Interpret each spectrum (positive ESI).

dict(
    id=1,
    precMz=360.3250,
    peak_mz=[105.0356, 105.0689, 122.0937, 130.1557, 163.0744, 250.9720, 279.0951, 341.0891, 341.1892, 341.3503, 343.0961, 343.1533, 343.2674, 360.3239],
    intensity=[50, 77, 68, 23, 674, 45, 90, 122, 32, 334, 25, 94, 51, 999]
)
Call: The ion is C24H42NO+. This scan alone may not settle the call. Some main peaks are unassigned, so the spectrum may be mixed. RT 4.0 min.

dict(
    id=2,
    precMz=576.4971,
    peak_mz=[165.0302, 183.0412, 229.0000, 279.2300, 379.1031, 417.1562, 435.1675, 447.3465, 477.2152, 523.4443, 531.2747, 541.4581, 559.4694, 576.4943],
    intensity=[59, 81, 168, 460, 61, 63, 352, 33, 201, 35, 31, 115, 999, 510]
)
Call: C36H66NO4+; most likely C36H62O4 as [M+NH4]+. No structure assigned. Confidence 0.76. RT 4.0 min.
Assigned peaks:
- 576.4943: C36H66NO4+ (precursor)
- 559.4694: C36H63O4+
- 541.4581: C36H61O3+
- 279.2300: C18H31O2+

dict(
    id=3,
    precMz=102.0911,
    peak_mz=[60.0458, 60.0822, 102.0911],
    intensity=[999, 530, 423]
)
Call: Best ion formula, uncertain: C5H12NO+. RT 4.0 min.

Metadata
Organism or sample type: Mus musculus
Sample: material: plasma; time: 10 months; treatment: maternal Western diet plus BPA
Title: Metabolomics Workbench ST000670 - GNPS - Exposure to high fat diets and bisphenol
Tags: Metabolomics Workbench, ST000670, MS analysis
